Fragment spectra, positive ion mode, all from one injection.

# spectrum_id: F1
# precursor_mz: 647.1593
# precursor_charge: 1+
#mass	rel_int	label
77.9103	1
85.0291	2	C4H5O2+
109.0292	1	C6H5O2+
127.0544	1	C10H7+
140.0698	2
177.0559	2
254.1921	1
331.1001	25	C12H20NaO9+
332.1082	3
338.0465	11
339.0510	5
647.1580	100	precursor
ID: [M+Na]+ of C28H32O16; probably isorhamnetin-3-O-rutinoside, COc1cc(-c2oc3cc(O)cc(O)c3c(=O)c2OC2OC(COC3OC(C)C(O)C(O)C3O)C(O)C(O)C2O)ccc1O or a near isomer. Likely class: Flavonoids. Estimated probability 0.84. It comes off at 2.7 min.

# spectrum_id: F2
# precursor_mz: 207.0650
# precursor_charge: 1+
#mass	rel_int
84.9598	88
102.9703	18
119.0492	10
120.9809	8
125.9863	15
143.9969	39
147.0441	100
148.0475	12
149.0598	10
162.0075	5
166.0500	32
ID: Reads as calcium adduct ion (CaC5H15N2O4+). Estimated probability 0.87. It comes off at 2.7 min.

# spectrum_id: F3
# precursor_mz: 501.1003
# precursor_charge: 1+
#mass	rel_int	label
85.0285	57	C4H5O2+
97.0286	12	C5H5O2+
103.0390	68	C4H7O3+
127.0390	91	C6H7O3+
140.0683	12
145.0496	76	C6H9O4+
161.0962	67	C11H13O+
163.0602	93	C6H11O5+
194.0447	11
271.0813	13	C12H15O7+
307.1013	39
338.0400	13	C16H11NaO7+•
339.0482	21	C16H12NaO7+ (loss of C6H10O5)
501.0991	100	precursor
ID: Best ion formula, uncertain: C22H22NaO12+. Estimated probability 0.57. It comes off at 2.8 min.

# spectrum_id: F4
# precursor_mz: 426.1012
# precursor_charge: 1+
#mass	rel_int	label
85.0286	9	C4H5O2+
111.0065	4
127.0404	5
176.0320	100	C7H7NNaO3+
177.0358	9
185.0421	31	C6H10NaO5+
263.1252	11	C13H20NaO4+ (loss of C3HNO7)
265.1411	18
315.1106	4
338.0842	24	C13H17NNaO8+ (loss of C3H4O3)
426.1011	62	precursor
ID: Likely formula C16H21NO11 ([M+Na]+, ion C16H21NNaO11+). Estimated probability 0.81. It comes off at 2.5 min.

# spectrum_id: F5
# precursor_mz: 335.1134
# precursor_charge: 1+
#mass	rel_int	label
83.0862	12	C6H11+
85.0286	96	C4H5O2+
86.0327	8
105.0701	49	C8H9+
117.0705	9	C9H9+
133.0649	100	C9H9O+
143.0872	7
171.0318	23
171.0820	11
189.0424	32
189.0929	15
232.0708	71
233.0766	10
335.1172	32
ID: Best ion formula, uncertain: C17H19O7+. This ion alone may not settle the call. Estimated probability 0.50. It comes off at 2.7 min.

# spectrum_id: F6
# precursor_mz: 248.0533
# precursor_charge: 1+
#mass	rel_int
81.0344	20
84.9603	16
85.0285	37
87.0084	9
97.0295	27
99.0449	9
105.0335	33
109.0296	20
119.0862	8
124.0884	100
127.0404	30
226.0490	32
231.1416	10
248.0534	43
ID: Best ion formula, uncertain: C10H11NNaO5+. This ion alone may not settle the call. It comes off at 2.6 min.

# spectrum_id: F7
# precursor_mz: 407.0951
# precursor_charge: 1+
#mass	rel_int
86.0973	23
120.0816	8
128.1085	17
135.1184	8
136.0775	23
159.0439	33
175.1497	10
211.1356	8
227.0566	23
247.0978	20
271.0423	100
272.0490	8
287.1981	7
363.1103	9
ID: Small ions: 120.0816 C8H10N+. Formula: undetermined. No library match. It comes off at 2.6 min.

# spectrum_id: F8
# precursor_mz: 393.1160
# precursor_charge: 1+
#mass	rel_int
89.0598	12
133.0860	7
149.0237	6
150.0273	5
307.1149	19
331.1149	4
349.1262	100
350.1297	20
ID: Mass differences fit CO2 to 349.1262, C3H2O3 to 307.1149. Small ions: 133.0860 C6H13O3+, 89.0598 C4H9O2+. Formula candidates: C20H19F2O6+ 0.16. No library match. It comes off at 2.7 min.

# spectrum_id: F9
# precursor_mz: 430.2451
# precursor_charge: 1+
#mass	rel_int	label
81.0701	9	C6H9+
84.0818	5	C5H10N+ tetrahydropyridinium (piperidine type)
89.0598	9	C4H9O2+ (piece *CCC(=O)OC)
99.0442	7	C5H7O2+
102.0916	6	C5H12NO+
115.0392	11	C5H7O3+ (piece *C(=O)CCC(=O)OC)
123.1169	22	C9H15+
133.0860	10	C6H13O3+
147.0825	14
159.0654	25	C7H11O4+ (piece *CCOC(=O)CCC(=O)OC)
216.1232	100	C10H18NO4+
217.1266	12
269.1402	6
430.2440	33	precursor
ID: [M+H]+ of C21H35NO8, probably COC(=O)CCC(=O)OCCN1C(C)(C)CC(OC(=O)CCC(=O)OC)CC1(C)C. Estimated probability 0.76. It comes off at 2.6 min.
Possible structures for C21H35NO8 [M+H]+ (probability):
- COC(=O)CCC(=O)OCCN1C(C)(C)CC(OC(=O)CCC(=O)OC)CC1(C)C 76%
- none of these 24%

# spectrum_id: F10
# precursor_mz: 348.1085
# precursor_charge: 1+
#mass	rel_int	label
84.0446	6	C4H6NO+
85.0286	7	C4H5O2+
242.0848	5
286.0716	6	C15H12NO5+ (loss of C2H6O2)
302.0695	5
302.1017	100	C16H16NO5+ (loss of CH2O2)
303.1053	21
330.0967	18	C17H16NO6+ (loss of H2O)
ID: Composition C17H18NO7+; not identified further. This scan alone may not settle the call. Estimated probability 0.96. It comes off at 2.7 min.

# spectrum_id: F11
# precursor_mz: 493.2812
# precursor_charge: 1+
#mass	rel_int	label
98.0964	14	C6H12N+
100.0756	8	C5H10NO+
112.1120	11	C7H14N+
119.0493	8	C8H7O+
129.1386	12	C7H17N2+
133.1011	10	C10H13+
147.0442	10	C9H7O2+
155.1181	23	C8H15N2O+
214.1915	8	C11H24N3O+
229.2026	11	C11H25N4O+
251.0702	16	C16H11O3+
265.0858	29	C17H13O3+
266.0890	7
493.2796	100	precursor
ID: [M+H]+ of C28H36N4O4; a weak lead is O=C1C2c3cc(ccc3OC2c2ccc(O)cc2)C2CC(O)=NCCCN1CCCCNCCCN2 or something close to it. Estimated probability 0.51. It comes off at 2.6 min.
Possible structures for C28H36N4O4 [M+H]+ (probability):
- O=C1C2c3cc(ccc3OC2c2ccc(O)cc2)C2CC(O)=NCCCN1CCCCNCCCN2 35%
- O=C1CC2NCCCNCCCCN(CCCN1)C(=O)C=Cc1ccc(O)c(c1)Oc1ccc2cc1 12%
- O=C1CC2NCCCNCCCCN(CCCN1)C(=O)C1c3c(cccc32)OC1c1ccc(O)cc1 11%
- O=C1CC2NCCCCNCCCN(CCCN1)C(=O)C1c3cc2ccc3OC1c1ccc(O)cc1 6%
- none of these 36%

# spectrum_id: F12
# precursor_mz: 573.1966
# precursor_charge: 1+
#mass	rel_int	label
140.0695	15
161.0605	22	C10H9O2+
167.0703	100	C9H11O3+
175.0771	10
187.0769	25
203.0556	13	C8H11O6+
205.0482	18	C9H10NaO4+
209.0840	10
211.0749	28	C14H11O2+
323.0844	29
341.1428	10	C13H25O10+
344.1092	12
363.1279	10
375.1263	15	C14H24NaO10+ (loss of C13H10O2)
ID: Likely formula C27H34O12 ([M+Na]+, ion C27H34NaO12+). This scan alone may not settle the call. Estimated probability 0.78. It comes off at 2.6 min.

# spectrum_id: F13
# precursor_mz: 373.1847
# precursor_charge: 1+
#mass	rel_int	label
85.0293	5	C4H5O2+
127.0407	4
147.0459	4
166.0500	12
177.0573	4
185.0448	19	C8H9O5+ (loss of C8H21NaO3)
194.0477	15
203.0559	5	C8H11O6+ (loss of C8H19NaO2)
211.1006	6
211.1305	98	C10H20NaO3+ (loss of C6H10O5)
212.1341	12
289.1006	4
307.1060	17
373.1840	100	precursor
ID: Best ion formula, uncertain: C16H30NaO8+. Estimated probability 0.76. It comes off at 2.5 min.

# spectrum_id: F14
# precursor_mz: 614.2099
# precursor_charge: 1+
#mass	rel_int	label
81.0344	21	C5H5O+
85.0286	35	C4H5O2+
97.0286	27	C5H5O2+
109.0285	63	C6H5O2+
127.0391	100	C6H7O3+
140.0700	15
141.0202	18
145.0516	21
149.0602	24	C9H9O2+
177.0549	24	C10H9O3+
181.0886	21	C13H11N+•
209.0809	56	C11H13O4+
231.0538	17	C12H9NO4+•
357.0895	18
ID: Best ion formula, uncertain: C27H36NO15+. This scan alone may not settle the call. Estimated probability 0.60. It comes off at 2.6 min.

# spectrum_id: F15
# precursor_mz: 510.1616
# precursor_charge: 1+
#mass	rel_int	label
140.0701	4	C7H10NO2+
302.1017	100	C16H16NO5+
303.1049	21
330.0970	39	C17H16NO6+ (loss of C6H12O6)
331.1008	9
348.1093	8	C17H18NO7+ (loss of C6H10O5)
ID: Likely formula C23H27NO12 ([M+H]+, ion C23H28NO12+). Estimated probability 0.71. It comes off at 2.7 min.

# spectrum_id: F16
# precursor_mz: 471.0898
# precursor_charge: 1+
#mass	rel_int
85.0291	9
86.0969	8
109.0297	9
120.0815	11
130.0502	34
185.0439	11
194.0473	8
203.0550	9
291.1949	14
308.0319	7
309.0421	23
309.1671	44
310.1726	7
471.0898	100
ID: Small ions: 130.0502 C5H8NO3+, 120.0815 C8H10N+, 86.0969 C5H12N+, 85.0291 C4H5O2+. Often a marker: 120.0815 (phenylalanine immonium), 86.0969 (leucine or isoleucine immonium); isomers are possible. Formula: undetermined. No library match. It comes off at 2.7 min.

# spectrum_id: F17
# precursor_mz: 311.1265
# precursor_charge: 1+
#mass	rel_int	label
85.0293	15	C4H5O2+
107.0502	15	C7H7O+
137.0600	56	C8H9O2+ (loss of C11H10O2)
149.0258	19
151.0411	18
187.0779	22
219.0846	25
247.0793	20
248.9039	21
251.1065	100	C17H15O2+ (loss of C2H4O2)
252.1147	21	C17H16O2+•
266.9142	15
279.1017	46	C18H15O3+ (loss of CH4O)
280.1107	19	C18H16O3+•
ID: Best ion formula, uncertain: C19H19O4+. This scan alone may not settle the call. Estimated probability 0.71. It comes off at 2.7 min.

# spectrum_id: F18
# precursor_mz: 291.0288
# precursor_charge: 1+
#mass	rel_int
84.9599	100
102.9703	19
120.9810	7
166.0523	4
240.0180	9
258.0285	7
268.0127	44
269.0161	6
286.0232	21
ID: Reads as calcium adduct ion (CaC11H11N2O5+). Estimated probability 0.65. It comes off at 2.6 min.

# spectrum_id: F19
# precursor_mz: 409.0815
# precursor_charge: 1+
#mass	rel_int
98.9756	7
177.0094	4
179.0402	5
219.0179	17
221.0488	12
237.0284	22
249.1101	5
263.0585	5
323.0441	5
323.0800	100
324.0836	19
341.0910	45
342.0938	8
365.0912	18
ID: Mass differences fit CO2 to 365.0912, C3H2O3 to 323.0800. Formula candidates: C16H17N4O7S+ 0.54. Top candidate: [M+H]+ of C16H16N4O7S. If C16H17N4O7S+: peaks explained: 365.0912 C15H17N4O5S+, 323.0800 C13H15N4O4S+, 323.0441 C12H11N4O5S+, 219.0179 C5H7N4O4S+, 98.9756 H3O4S+. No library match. It comes off at 2.7 min.

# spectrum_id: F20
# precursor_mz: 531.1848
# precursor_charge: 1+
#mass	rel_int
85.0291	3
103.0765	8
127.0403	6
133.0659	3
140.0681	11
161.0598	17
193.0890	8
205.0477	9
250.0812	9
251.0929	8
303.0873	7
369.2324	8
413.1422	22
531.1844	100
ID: Small ions: 85.0291 C4H5O2+. Formula: undetermined. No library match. It comes off at 2.6 min.

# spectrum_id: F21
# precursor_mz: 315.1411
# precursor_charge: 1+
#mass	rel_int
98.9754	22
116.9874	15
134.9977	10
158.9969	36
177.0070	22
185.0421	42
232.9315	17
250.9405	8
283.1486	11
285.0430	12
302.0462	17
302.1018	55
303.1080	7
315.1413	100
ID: Formula: undetermined. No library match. It comes off at 2.7 min.

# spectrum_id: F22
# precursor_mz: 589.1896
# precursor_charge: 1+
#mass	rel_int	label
95.0111	5	C3H4NaO2+
112.0134	4
113.0221	12
140.0695	4
185.0424	23	C6H10NaO5+
201.0367	56	C6H10NaO6+
201.0527	11	C10H10NaO3+
202.0430	3
219.0664	13
232.0742	13	C13H12O4+•
301.0733	3
363.1092	4	C18H19O8+
379.1088	19
589.1891	100	precursor
ID: Likely formula C27H34O13 ([M+Na]+, ion C27H34NaO13+). Estimated probability 0.88. It comes off at 2.6 min.

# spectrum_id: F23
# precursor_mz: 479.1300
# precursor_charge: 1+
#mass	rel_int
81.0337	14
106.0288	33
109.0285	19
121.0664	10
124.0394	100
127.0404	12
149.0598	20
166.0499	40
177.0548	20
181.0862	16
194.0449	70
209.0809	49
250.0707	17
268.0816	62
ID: Small ions: 124.0394 C6H6NO2+, 109.0285 C6H5O2+, 81.0337 C5H5O+. Formula: undetermined. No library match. It comes off at 2.6 min.

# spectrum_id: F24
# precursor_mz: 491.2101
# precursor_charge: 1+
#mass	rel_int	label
133.1028	6
155.1177	7
229.2056	4
251.0736	6	C7H16NaO8+
259.0824	4	C11H15O7+
265.0859	13	C17H13O3+
331.0862	6	C10H19O12+ (loss of C10H17Na)
347.0950	87	C12H20NaO10+ (loss of C8H16O2)
348.0981	12
464.2635	5
491.2091	100	precursor
ID: [M+Na]+ of C20H36O12; a weak lead is Nonioside C, CCCCCCCC(=O)OC1OC(COC2OC(CO)C(O)C(O)C2O)C(O)C(O)C1O or something close to it. Likely class: Fatty Acyls. Estimated probability 0.53. It comes off at 2.7 min.
Possible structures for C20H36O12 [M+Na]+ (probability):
- Nonioside C, CCCCCCCC(=O)OC1OC(COC2OC(CO)C(O)C(O)C2O)C(O)C(O)C1O 53%
- CCCCCCCC(=O)OC1(C2(CO)OC(CO)C(O)C2O)OC(CO)C(O)C(O)C1O 4%
- CCCCCCCC(=O)OC1OC(CO)C(OC2OC(CO)C(O)C(O)C2O)C(O)C1O 3%
- none of these 40%

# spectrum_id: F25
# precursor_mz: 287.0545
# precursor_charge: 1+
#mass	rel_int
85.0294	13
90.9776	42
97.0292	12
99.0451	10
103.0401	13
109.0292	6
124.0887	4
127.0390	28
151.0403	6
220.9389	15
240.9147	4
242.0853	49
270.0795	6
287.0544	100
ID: Best ion formula, uncertain: C15H11O6+. This scan alone may not settle the call. It comes off at 2.7 min.

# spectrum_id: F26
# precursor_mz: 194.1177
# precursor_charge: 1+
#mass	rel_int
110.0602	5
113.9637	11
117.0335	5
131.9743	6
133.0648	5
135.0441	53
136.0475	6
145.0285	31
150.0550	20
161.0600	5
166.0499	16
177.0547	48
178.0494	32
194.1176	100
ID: Best ion formula, uncertain: C11H16NO2+. It comes off at 2.6 min.

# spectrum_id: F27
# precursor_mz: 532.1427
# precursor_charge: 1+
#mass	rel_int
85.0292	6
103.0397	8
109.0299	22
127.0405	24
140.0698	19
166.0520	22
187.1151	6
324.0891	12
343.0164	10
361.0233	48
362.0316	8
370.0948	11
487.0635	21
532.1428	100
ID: Best ion formula, uncertain: C23H27NNaO12+. This ion alone may not settle the call. It comes off at 2.7 min.

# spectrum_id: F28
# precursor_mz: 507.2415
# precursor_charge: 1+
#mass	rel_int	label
84.0818	5
86.0966	4
109.0287	4	C6H5O2+
124.0394	10
147.0441	9	C9H7O2+
204.1052	6
224.0555	10
268.0816	10
273.1670	29	C12H26NaO5+
274.1708	4
345.1887	100	C15H30NaO7+ (loss of C6H10O5)
346.1924	21
ID: Likely formula C21H40O12 ([M+Na]+, ion C21H40NaO12+). Estimated probability 0.87. It comes off at 2.5 min.

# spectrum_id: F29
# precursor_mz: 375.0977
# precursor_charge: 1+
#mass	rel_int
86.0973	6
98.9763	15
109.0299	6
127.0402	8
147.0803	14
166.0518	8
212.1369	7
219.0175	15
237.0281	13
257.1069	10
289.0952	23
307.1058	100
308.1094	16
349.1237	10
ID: Reads as iron adduct ion (FeC15H24N2O4Na+). Estimated probability 0.56. It comes off at 2.5 min.

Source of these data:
Organism: Zea mays with Bacillus subtilis
Instrument: Q-Exactive
Study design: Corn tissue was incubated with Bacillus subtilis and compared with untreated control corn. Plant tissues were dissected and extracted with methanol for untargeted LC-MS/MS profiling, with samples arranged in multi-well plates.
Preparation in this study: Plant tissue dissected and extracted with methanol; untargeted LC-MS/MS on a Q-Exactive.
Extract: methanol
Treatment: Bacillus subtilis inoculation
Material: corn plant tissue
Title: Corn-Bacillus Interaction V
Repository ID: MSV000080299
